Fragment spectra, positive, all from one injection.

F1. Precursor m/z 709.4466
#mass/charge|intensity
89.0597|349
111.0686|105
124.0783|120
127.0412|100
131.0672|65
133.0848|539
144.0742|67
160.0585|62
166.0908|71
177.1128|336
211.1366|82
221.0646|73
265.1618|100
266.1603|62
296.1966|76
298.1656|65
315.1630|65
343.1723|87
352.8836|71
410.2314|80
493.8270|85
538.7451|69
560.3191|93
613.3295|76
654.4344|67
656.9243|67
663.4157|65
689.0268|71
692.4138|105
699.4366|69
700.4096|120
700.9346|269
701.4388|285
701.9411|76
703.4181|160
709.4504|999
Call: Ion formula probably C34H65N2O13+. Another ion of the same compound would help confirm this. RT 3.7 min.

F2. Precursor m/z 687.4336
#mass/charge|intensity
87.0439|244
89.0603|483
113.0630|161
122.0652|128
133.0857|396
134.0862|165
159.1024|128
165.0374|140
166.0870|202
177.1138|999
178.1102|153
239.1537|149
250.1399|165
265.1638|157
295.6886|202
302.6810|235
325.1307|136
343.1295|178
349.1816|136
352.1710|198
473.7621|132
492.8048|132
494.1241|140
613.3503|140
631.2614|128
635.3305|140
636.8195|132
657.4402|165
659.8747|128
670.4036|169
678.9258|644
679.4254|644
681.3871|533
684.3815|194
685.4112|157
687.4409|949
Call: Precursor loses NH3 to 670.4036. Small ions: 166.0870 C9H12NO2+, 89.0603 C4H9O2+, 87.0439 C4H7O2+. Often a marker: 89.0603 (polyethylene glycol unit); isomers are possible. Formula: undetermined. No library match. RT 3.7 min.

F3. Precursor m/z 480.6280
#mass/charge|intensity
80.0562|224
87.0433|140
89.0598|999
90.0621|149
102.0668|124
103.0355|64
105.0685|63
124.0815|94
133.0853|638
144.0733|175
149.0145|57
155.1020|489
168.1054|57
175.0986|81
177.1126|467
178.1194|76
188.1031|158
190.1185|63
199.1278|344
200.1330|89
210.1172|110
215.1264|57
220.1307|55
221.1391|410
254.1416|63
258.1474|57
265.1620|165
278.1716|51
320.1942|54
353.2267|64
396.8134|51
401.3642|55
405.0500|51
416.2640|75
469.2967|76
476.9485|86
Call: Small ions: 89.0598 C4H9O2+, 87.0433 C4H7O2+. Often a marker: 89.0598 (polyethylene glycol unit); isomers are possible. Formula: undetermined. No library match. RT 3.7 min.

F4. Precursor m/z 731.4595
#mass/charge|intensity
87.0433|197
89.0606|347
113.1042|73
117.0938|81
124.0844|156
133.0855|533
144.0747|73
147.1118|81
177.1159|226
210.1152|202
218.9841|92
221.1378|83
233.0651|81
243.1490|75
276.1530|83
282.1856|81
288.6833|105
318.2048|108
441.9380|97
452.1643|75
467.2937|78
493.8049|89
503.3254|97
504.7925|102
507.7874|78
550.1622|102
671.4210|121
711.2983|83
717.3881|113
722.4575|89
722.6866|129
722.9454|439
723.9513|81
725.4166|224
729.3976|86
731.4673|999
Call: Small ions: 147.1118 C6H15N2O2+, 87.0433 C4H7O2+. Formula: undetermined. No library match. RT 3.7 min.

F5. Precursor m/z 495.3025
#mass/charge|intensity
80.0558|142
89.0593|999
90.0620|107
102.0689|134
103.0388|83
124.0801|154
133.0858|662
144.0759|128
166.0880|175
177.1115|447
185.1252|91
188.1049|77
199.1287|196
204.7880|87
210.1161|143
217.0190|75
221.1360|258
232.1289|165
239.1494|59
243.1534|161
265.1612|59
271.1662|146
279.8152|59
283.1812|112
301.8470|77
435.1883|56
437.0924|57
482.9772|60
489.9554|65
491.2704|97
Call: Small ions: 144.0759 C5H10N3O2+, 103.0388 C4H7O3+, 89.0593 C4H9O2+. Often a marker: 89.0593 (polyethylene glycol unit); isomers are possible. Formula: undetermined. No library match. RT 3.7 min.

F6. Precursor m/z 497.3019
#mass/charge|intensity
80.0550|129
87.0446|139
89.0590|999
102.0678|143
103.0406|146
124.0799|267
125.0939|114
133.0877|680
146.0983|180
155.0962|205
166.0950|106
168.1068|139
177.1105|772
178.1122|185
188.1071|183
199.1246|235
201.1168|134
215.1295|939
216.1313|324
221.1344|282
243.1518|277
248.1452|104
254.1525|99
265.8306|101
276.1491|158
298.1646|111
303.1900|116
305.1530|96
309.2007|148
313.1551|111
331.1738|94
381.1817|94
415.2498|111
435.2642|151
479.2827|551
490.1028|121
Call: Small ions: 89.0590 C4H9O2+, 87.0446 C4H7O2+. Often a marker: 89.0590 (polyethylene glycol unit); isomers are possible. Formula: undetermined. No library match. RT 3.8 min.

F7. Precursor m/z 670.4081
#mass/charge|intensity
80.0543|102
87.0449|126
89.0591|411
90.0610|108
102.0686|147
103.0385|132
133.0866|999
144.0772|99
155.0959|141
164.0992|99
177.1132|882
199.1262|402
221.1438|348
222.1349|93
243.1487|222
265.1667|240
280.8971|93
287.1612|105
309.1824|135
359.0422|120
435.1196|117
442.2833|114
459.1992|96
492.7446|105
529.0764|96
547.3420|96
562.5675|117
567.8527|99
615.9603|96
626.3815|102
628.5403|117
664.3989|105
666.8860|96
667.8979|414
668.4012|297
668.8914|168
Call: Small ions: 103.0385 C4H7O3+, 89.0591 C4H9O2+. Often a marker: 89.0591 (polyethylene glycol unit); isomers are possible. Formula: undetermined. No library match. RT 3.7 min.

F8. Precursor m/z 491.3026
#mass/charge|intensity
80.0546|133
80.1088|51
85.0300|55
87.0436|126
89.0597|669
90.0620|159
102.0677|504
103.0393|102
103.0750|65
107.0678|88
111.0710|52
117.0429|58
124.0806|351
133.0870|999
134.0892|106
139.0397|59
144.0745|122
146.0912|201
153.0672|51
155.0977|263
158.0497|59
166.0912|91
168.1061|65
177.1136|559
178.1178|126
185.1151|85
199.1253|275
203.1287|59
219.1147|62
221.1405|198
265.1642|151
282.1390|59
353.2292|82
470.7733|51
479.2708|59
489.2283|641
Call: Ion formula probably C28H43O7+. A better scan would help confirm this. RT 3.8 min.

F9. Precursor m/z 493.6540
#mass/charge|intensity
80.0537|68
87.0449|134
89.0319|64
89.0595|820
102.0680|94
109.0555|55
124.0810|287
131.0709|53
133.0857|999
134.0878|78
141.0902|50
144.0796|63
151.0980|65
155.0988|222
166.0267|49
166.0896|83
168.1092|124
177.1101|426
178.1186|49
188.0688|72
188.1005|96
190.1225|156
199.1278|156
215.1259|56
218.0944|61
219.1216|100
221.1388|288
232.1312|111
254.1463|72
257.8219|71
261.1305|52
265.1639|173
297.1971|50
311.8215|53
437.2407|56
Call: Small ions: 131.0709 C6H11O3+, 89.0595 C4H9O2+. Often a marker: 89.0595 (polyethylene glycol unit); isomers are possible. Formula: undetermined. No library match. RT 3.7 min.

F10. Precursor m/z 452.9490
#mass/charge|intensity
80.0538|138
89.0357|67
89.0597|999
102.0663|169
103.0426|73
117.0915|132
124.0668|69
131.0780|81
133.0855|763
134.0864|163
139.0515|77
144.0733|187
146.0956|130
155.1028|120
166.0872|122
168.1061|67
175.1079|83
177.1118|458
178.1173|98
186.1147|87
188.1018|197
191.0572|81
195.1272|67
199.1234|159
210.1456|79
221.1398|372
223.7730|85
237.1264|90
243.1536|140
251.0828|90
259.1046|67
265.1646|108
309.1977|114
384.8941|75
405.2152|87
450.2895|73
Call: Small ions: 146.0956 C10H12N+, 117.0915 C6H13O2+, 89.0597 C4H9O2+. Often a marker: 89.0597 (polyethylene glycol unit); isomers are possible. Formula: undetermined. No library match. RT 3.7 min.

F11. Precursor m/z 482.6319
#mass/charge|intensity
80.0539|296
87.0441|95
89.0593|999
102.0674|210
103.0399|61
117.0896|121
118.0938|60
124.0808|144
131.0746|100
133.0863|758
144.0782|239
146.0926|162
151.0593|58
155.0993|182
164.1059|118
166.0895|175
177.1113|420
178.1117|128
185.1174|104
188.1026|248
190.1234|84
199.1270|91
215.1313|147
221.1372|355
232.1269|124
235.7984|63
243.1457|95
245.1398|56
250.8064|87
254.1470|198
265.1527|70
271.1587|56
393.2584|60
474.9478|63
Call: Small ions: 89.0593 C4H9O2+, 87.0441 C4H7O2+. Often a marker: 89.0593 (polyethylene glycol unit); isomers are possible. Formula: undetermined. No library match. RT 3.7 min.

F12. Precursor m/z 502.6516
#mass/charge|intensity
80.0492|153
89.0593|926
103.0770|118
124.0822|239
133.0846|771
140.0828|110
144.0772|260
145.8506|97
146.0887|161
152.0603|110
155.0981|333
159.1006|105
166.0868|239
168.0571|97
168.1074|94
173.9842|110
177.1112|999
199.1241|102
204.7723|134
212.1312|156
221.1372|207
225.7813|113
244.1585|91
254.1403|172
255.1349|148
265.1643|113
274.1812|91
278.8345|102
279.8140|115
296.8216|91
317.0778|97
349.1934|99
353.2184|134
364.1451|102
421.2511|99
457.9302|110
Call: Small ions: 166.0868 C9H12NO2+, 89.0593 C4H9O2+, 80.0492 C5H6N+. Often a marker: 89.0593 (polyethylene glycol unit); isomers are possible. Formula: undetermined. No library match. RT 3.8 min.

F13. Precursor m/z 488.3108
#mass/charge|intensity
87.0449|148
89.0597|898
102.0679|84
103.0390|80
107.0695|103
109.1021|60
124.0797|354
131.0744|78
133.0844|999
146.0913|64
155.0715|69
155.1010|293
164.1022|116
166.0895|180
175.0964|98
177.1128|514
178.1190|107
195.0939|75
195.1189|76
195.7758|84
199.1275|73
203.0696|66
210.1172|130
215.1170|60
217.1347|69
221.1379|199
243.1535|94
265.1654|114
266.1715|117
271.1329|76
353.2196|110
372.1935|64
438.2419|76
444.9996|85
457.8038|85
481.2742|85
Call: Small ions: 146.0913 C5H12N3O2+, 107.0695 C4H11O3+, 103.0390 C4H7O3+, 89.0597 C4H9O2+, 87.0449 C4H7O2+. Often a marker: 89.0597 (polyethylene glycol unit); isomers are possible. Formula: undetermined. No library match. RT 3.7 min.

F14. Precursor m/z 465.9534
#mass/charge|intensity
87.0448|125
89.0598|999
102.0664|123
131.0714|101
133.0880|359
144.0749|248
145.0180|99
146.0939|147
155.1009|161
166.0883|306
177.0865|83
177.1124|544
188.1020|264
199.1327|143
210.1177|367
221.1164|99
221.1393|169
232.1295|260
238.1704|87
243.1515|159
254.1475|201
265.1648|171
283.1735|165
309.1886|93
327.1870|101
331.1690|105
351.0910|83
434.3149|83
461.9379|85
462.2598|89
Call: Small ions: 89.0598 C4H9O2+, 87.0448 C4H7O2+. Often a marker: 89.0598 (polyethylene glycol unit); isomers are possible. Formula: undetermined. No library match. RT 3.7 min.

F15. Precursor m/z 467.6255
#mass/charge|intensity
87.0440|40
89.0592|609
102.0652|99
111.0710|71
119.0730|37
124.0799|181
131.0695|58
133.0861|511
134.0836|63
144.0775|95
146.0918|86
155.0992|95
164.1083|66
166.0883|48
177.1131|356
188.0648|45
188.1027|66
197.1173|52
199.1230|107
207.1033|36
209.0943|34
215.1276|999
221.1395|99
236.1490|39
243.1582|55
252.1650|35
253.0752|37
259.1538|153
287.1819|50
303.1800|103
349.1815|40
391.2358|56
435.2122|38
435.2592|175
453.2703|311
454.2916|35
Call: Small ions: 146.0918 C5H12N3O2+, 102.0652 C3H8N3O+, 89.0592 C4H9O2+. Often a marker: 89.0592 (polyethylene glycol unit); isomers are possible. Formula: undetermined. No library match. RT 3.7 min.

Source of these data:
Mass spectrometer: maXis
Study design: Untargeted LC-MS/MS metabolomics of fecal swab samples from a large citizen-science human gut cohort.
Run details: run type: blank
Title: AmericanGut3K dataset
Accession: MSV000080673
